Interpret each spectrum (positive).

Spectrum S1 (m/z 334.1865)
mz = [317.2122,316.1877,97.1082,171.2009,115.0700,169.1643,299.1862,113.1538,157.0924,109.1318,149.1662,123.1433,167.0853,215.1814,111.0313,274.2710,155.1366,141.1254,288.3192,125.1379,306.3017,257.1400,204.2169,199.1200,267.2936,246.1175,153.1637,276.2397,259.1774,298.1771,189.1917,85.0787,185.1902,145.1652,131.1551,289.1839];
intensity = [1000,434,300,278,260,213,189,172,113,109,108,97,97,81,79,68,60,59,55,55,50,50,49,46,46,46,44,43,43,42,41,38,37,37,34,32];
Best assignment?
Composition C15H28NO7+; not identified further. This scan alone may not settle the call. Some main peaks are unassigned, so the spectrum may be mixed. tR 4.2 min.

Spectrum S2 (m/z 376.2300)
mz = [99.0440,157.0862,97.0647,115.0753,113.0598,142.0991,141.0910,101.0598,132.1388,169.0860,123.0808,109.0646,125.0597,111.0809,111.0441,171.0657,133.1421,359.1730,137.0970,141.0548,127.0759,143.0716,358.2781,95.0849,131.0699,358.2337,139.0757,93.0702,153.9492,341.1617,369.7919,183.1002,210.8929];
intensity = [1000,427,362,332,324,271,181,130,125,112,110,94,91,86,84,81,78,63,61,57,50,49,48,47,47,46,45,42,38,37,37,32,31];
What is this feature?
Tentative formulas, best first: C16H35NNaO7+, score 0.72. Top candidate: [M+Na]+ of C16H35NO7. Assuming C16H35NNaO7+: peaks explained: 171.0657 C8H11O4+, 169.0860 C9H13O3+, 157.0862 C8H13O3+, 141.0910 C8H13O2+, 141.0548 C7H9O3+, 139.0757 C8H11O2+, 137.0970 C9H13O+, 132.1388 C7H18NO+, 131.0699 C6H11O3+, 127.0759 C7H11O2+, 125.0597 C7H9O2+, 123.0808 C8H11O+, 115.0753 C6H11O2+, 113.0598 C6H9O2+, 111.0809 C7H11O+, 111.0441 C6H7O2+, 109.0646 C7H9O+, 101.0598 C5H9O2+, 99.0440 C5H7O2+, 97.0647 C6H9O+, 95.0849 C7H11+, 93.0702 C7H9+. tR 4.2 min.

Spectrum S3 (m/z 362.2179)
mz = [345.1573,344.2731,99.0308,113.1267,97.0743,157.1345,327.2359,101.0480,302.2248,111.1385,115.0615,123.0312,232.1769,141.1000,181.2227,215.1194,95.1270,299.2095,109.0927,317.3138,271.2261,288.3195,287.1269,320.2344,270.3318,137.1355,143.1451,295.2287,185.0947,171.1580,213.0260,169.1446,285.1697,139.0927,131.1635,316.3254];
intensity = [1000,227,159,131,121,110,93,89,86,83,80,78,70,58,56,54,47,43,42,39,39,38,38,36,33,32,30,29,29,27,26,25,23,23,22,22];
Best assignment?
Composition C17H32NO7+; not identified further. This scan alone may not settle the call. Some main peaks are unassigned, so the spectrum may be mixed. tR 4.2 min.

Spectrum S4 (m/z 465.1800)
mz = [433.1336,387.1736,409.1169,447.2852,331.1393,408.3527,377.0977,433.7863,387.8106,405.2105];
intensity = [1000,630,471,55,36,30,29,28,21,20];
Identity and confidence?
Mass differences fit C4H8 to 409.1169. Tentative formulas, best first: C29H25N2O4+, score 0.17. tR 4.3 min.

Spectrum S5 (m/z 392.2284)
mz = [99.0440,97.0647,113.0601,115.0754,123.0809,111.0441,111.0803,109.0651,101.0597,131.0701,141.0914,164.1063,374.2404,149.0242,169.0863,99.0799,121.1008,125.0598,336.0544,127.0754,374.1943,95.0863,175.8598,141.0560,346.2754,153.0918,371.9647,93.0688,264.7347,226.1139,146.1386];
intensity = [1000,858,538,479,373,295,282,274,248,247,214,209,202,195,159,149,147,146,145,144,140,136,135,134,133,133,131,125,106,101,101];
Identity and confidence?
Best ion formula, uncertain: C18H34NO8+. tR 4.3 min.
Annotated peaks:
  374.1943 C18H30O8+•
  169.0863 C9H13O3+
  164.1063 C10H14NO+
  153.0918 C9H13O2+
  149.0242 C8H5O3+
  141.0914 C8H13O2+
  131.0701 C6H11O3+
  127.0754 C7H11O2+
  125.0598 C7H9O2+
  123.0809 C8H11O+
  121.1008 C9H13+
  115.0754 C6H11O2+
  113.0601 C6H9O2+
  111.0803 C7H11O+
  111.0441 C6H7O2+
  109.0651 C7H9O+
  101.0597 C5H9O2+
  99.0799 C6H11O+
  99.0440 C5H7O2+
  97.0647 C6H9O+
  95.0863 C7H11+

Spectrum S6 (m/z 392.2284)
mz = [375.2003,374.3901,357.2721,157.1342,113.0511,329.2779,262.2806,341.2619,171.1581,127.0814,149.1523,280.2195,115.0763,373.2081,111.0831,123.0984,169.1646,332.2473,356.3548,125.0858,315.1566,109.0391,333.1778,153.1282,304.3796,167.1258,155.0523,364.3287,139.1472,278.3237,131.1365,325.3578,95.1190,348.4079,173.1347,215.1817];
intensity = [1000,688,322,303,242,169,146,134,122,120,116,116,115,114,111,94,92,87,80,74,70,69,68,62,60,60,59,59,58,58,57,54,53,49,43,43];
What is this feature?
Small ions: 157.1342 C8H17N2O+, 153.1282 C10H17O+, 115.0763 C6H11O2+, 109.0391 C5H5N2O+. tR 4.3 min.

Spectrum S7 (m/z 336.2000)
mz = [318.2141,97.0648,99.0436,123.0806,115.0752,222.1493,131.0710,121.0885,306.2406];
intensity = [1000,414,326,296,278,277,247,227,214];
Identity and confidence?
Best ion formula, uncertain: C15H30NO7+. Another ion of the same compound would help confirm this. tR 4.3 min.
Annotated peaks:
  222.1493 C13H20NO2+ (loss of C2H10O5)
  131.0710 C6H11O3+
  123.0806 C8H11O+
  121.0885 C8H11N+•
  115.0752 C6H11O2+
  99.0436 C5H7O2+
  97.0648 C6H9O+

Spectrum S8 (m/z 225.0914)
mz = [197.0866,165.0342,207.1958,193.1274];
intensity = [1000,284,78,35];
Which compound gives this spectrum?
Composition C15H13O2+; not identified further. This scan alone may not settle the call. Some main peaks are unassigned, so the spectrum may be mixed. tR 4.4 min.

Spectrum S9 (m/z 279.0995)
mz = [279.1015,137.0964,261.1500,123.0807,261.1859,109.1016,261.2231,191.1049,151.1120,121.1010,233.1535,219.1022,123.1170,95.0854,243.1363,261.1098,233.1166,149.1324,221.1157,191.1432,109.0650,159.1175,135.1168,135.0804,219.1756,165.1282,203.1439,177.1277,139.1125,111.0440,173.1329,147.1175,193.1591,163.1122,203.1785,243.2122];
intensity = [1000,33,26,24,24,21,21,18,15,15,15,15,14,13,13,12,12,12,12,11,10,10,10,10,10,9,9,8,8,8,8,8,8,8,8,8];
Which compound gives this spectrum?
Small ions: 165.1282 C11H17O+, 159.1175 C12H15+, 151.1120 C10H15O+, 139.1125 C9H15O+, 137.0964 C9H13O+, 135.1168 C10H15+, 123.1170 C9H15+, 123.0807 C8H11O+, 121.1010 C9H13+, 109.1016 C8H13+, 109.0650 C7H9O+, 95.0854 C7H11+. tR 4.4 min.

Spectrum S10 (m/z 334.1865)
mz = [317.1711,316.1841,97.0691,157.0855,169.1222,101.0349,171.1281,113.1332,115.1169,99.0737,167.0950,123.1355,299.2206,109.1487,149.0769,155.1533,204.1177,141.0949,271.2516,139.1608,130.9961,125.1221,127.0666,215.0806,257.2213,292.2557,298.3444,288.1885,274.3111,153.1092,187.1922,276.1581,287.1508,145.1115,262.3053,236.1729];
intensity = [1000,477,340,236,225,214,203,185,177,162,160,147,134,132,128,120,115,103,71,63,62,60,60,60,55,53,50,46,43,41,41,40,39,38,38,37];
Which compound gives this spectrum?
Composition C15H28NO7+; not identified further. This scan alone may not settle the call. tR 4.4 min.

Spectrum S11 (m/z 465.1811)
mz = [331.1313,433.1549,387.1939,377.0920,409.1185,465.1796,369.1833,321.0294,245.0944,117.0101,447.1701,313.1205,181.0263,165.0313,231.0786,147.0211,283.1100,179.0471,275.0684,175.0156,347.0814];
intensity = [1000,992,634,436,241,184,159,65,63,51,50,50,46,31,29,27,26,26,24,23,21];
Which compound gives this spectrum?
Mass differences fit CH4O to 433.1549, C4H8 to 409.1185. Tentative formulas, best first: C20H35O8P2+, score 0.38. tR 4.4 min.

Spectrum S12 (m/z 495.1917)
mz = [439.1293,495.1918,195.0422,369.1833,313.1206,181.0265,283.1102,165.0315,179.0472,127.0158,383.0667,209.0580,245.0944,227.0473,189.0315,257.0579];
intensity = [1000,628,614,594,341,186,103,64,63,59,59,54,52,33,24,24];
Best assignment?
Mass differences fit C4H8 to 439.1293. Tentative formulas, best first: C21H37O9P2+, score 0.48. tR 4.4 min.

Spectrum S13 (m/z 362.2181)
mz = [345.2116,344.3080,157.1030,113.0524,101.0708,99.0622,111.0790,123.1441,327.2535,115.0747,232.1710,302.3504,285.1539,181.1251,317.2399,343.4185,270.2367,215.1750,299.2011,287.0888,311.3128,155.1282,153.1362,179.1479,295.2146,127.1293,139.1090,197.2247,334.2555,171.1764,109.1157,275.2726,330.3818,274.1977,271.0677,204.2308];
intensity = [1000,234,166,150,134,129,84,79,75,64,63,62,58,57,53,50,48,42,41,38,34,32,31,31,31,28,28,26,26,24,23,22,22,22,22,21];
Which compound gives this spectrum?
Composition C17H32NO7+; not identified further. This scan alone may not settle the call. tR 4.4 min.

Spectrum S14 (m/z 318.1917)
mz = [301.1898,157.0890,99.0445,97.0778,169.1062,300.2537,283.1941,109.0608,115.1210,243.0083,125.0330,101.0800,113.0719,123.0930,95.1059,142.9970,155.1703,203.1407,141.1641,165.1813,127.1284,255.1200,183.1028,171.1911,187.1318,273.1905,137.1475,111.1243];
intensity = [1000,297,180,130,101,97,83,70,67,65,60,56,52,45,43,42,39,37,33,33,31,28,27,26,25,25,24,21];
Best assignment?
Composition C15H28NO6+; not identified further. This scan alone may not settle the call. tR 4.4 min.
Annotated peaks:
  157.0890 C11H11N+•
  142.9970 C5H3O5+ (loss of C10H25NO)
  99.0445 C5H7O2+

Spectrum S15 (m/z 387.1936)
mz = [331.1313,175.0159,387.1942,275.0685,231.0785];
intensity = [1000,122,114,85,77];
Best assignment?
Mass differences fit C4H8 to 331.1313. Tentative formulas, best first: C19H32O6P+, score 0.44. tR 4.5 min.

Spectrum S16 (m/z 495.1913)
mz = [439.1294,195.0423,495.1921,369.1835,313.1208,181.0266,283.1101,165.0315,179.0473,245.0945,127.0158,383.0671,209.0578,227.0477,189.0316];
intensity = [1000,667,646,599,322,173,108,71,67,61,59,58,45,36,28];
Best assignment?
Mass differences fit C4H8 to 439.1294. Tentative formulas, best first: C21H37O9P2+, score 0.57. Top candidate: [M+H]+ of C21H36O9P2. Assuming C21H37O9P2+: fragment formulas: 439.1294 C17H29O9P2+, 383.0671 C13H21O9P2+, 369.1835 C19H30O5P+, 313.1208 C15H22O5P+, 283.1101 C14H20O4P+, 245.0945 C11H18O4P+, 209.0578 C7H14O5P+, 195.0423 C6H12O5P+, 181.0266 C5H10O5P+, 179.0473 C6H12O4P+, 165.0315 C5H10O4P+, 127.0158 C2H8O4P+. tR 4.6 min.

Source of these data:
Instrument: LTQ Velos ETD
Method: LC-MS/MS lipidomics, positive mode
Run type: pooled QC
Study: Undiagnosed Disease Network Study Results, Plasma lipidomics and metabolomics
